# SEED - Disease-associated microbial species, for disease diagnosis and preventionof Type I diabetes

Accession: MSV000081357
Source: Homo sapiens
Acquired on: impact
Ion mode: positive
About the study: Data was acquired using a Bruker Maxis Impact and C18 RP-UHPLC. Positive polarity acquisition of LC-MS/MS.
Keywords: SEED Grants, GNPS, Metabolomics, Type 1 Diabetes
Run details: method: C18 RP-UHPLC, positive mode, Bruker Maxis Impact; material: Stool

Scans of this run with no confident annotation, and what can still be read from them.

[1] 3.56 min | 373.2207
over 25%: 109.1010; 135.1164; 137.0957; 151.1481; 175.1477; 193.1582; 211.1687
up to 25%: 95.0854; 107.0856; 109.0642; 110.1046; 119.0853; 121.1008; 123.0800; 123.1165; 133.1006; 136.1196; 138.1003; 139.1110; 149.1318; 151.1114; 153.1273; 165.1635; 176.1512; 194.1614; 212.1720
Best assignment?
Ion C19H33O7+, likely [M+H]+ of C19H32O7; structure open.
Structure candidates for C19H32O7 [M+H]+, most likely first: CC1=CC(=O)CC(C)(C)C1CCC(C)OC1OC(CO)C(O)C(O)C1O (0.12) | none of these (0.88)
Peak assignments: m/z 211.1687 C13H23O2+ | m/z 193.1582 C13H21O+ | m/z 175.1477 C13H19+ | m/z 165.1635 C12H21+ | m/z 153.1273 C10H17O+ | m/z 151.1481 C11H19+ | m/z 151.1114 C10H15O+ | m/z 149.1318 C11H17+ | m/z 139.1110 C9H15O+ | m/z 137.0957 C9H13O+ | m/z 135.1164 C10H15+ | m/z 133.1006 C10H13+ | m/z 123.1165 C9H15+ | m/z 123.0800 C8H11O+ | m/z 121.1008 C9H13+ | m/z 119.0853 C9H11+ | m/z 109.1010 C8H13+ | m/z 109.0642 C7H9O+ | m/z 107.0856 C8H11+ | m/z 95.0854 C7H11+

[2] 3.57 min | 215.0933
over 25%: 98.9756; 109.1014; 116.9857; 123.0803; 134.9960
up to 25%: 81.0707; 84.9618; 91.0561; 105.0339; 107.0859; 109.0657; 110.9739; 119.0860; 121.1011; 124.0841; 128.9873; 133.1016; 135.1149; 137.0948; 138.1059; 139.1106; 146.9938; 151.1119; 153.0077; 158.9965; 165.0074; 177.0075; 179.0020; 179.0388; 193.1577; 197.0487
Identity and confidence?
Likely metal adduct ion.

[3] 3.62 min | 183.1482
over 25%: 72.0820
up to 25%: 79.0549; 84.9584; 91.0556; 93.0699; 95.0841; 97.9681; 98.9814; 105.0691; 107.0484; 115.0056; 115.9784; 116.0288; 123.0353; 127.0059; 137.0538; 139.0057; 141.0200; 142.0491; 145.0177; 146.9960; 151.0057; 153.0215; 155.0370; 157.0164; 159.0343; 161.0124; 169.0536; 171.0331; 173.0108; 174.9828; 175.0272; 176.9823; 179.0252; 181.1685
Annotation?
Ion C10H19N2O+, likely [M+H]+ of C10H18N2O; structure open. This scan alone may not settle the call.
Peak assignments: m/z 105.0691 C8H9+ | m/z 95.0841 C7H11+ | m/z 93.0699 C7H9+ | m/z 91.0556 C7H7+ | m/z 79.0549 C6H7+ | m/z 72.0820 C4H10N+

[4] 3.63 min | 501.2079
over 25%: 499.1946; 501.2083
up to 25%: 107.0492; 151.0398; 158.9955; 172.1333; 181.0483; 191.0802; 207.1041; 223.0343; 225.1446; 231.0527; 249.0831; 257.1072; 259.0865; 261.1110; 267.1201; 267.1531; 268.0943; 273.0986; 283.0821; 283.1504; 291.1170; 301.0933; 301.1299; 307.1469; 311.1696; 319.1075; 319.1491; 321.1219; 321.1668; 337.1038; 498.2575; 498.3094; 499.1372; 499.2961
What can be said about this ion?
Best ion formula, uncertain: C25H34NaO9+. This scan alone may not settle the call.

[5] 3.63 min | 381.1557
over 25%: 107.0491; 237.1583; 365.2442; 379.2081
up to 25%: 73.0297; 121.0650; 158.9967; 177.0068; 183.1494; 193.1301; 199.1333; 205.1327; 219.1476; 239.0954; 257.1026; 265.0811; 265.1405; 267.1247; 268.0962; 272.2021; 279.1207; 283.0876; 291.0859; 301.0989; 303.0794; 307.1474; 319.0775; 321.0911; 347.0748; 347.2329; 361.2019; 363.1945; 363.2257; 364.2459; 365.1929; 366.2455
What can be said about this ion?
Best ion formula, uncertain: C19H25O8+. This scan alone may not settle the call.

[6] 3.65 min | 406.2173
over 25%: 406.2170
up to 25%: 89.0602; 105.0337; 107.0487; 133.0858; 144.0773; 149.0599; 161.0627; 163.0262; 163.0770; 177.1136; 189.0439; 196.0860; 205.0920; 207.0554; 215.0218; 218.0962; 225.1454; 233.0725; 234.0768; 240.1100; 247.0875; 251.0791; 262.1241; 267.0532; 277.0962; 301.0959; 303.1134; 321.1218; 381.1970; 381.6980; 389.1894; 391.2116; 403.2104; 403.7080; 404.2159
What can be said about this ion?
Neutral losses: NH3 to 389.1894. Low-mass fragments fit 89.0602 C4H9O2+. No confident formula. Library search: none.

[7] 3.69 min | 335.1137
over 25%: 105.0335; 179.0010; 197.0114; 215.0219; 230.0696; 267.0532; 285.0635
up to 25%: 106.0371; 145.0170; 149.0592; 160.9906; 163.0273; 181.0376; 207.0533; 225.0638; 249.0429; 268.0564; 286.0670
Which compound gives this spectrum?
Likely metal adduct ion.

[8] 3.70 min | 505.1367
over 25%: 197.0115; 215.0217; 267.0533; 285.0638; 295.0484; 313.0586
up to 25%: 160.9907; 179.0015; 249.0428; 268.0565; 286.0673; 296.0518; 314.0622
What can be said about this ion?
Formula candidates: C21H29O12S+, score 0.09. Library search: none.

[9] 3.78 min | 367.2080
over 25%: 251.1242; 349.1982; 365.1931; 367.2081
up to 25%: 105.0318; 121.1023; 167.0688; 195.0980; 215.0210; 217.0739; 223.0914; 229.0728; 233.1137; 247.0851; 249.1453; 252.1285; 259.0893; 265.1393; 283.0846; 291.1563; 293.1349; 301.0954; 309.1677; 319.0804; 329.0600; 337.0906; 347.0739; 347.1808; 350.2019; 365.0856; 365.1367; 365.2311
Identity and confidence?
Ion C18H32NaO6+, likely [M+Na]+ of C18H32O6; structure open. This scan alone may not settle the call.
Peak assignments: m/z 367.2081 precursor | m/z 349.1982 C18H30NaO5+ | m/z 293.1349 C14H22NaO5+ | m/z 265.1393 C13H22NaO4+ | m/z 251.1242 C12H20NaO4+ | m/z 249.1453 C13H22NaO3+ | m/z 233.1137 C12H18NaO3+ | m/z 195.0980 C9H16NaO3+ | m/z 121.1023 C9H13+

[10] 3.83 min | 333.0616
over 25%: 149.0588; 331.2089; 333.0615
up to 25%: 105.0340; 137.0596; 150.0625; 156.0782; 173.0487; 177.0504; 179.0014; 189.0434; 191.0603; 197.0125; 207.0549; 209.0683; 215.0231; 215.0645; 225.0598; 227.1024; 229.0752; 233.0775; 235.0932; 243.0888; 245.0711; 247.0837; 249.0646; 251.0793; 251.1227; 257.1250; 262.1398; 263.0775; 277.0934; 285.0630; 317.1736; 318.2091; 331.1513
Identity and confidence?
[M+Na]+ of C12H14N4O4S; a weak lead is Sulfadimethoxine, COc1cc(NS(=O)(=O)c2ccc(N)cc2)nc(OC)n1 or something close to it. This scan alone may not settle the call.
Structure candidates for C12H14N4O4S [M+Na]+, most likely first: Sulfadimethoxine, COc1cc(NS(=O)(=O)c2ccc(N)cc2)nc(OC)n1 (0.23) | none of these (0.77)
Peak assignments: m/z 333.0615 precursor | m/z 251.0793 C10H11N4O4+ | m/z 247.0837 C11H11N4O3+ | m/z 243.0888 C12H11N4O2+ | m/z 137.0596 C8H9O2+ | m/z 105.0340 C7H5O+

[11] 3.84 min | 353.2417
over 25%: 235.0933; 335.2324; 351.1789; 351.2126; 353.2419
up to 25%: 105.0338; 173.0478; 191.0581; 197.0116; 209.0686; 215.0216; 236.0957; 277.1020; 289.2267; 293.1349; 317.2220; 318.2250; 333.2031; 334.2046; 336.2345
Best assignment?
Best ion formula, uncertain: C19H33N2O4+. This scan alone may not settle the call.

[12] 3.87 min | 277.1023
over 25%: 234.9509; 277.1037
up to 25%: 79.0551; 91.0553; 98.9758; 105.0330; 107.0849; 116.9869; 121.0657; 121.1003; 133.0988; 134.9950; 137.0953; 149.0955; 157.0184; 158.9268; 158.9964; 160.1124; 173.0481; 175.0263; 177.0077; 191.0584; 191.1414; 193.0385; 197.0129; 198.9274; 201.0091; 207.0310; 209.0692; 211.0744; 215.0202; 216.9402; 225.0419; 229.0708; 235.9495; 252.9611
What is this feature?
Likely inorganic or metal-containing ion. This scan alone may not settle the call.

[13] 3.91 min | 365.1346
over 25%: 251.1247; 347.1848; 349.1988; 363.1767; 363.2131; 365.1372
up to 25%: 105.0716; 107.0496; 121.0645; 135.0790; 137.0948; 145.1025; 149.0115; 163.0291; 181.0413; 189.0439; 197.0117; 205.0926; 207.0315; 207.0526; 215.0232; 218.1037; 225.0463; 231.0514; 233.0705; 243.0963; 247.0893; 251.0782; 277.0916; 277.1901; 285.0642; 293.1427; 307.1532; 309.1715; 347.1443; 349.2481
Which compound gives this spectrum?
Best ion formula, uncertain: C20H22NaO5+. Another ion of the same compound would help confirm this.

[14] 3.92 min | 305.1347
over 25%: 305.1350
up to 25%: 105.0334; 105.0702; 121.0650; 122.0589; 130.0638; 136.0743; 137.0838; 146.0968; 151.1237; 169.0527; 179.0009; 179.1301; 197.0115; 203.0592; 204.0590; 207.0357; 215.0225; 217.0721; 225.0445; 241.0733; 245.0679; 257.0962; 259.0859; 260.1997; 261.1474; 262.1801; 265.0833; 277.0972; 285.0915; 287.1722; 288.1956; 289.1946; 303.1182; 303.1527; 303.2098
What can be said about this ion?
Neutral losses: CO2 to 261.1474. Low-mass fragments fit 151.1237 C9H15N2+. No confident formula. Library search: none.

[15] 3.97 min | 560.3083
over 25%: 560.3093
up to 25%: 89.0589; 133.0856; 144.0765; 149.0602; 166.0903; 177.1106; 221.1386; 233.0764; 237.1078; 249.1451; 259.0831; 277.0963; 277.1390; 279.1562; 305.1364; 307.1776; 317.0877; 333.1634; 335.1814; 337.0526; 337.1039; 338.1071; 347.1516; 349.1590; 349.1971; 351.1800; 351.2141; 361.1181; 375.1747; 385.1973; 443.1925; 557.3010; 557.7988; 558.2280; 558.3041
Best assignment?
Best ion formula, uncertain: C27H46NO11+. This scan alone may not settle the call.
Peak assignments: m/z 443.1925 C21H31O10+ | m/z 351.2141 C20H31O5+ | m/z 351.1800 C19H27O6+ | m/z 347.1516 C12H27O11+ | m/z 317.0877 C13H17O9+ | m/z 307.1776 C14H27O7+ | m/z 279.1562 C16H23O4+ | m/z 259.0831 C11H15O7+ | m/z 221.1386 C10H21O5+ | m/z 177.1106 C8H17O4+ | m/z 149.0602 C9H9O2+ | m/z 133.0856 C6H13O3+ | m/z 89.0589 C4H9O2+

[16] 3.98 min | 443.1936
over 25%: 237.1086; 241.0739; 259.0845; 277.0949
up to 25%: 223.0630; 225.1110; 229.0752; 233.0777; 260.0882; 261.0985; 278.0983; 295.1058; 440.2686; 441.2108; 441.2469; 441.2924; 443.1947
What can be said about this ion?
Formula candidates: C22H27N4O6+, score 0.08. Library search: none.
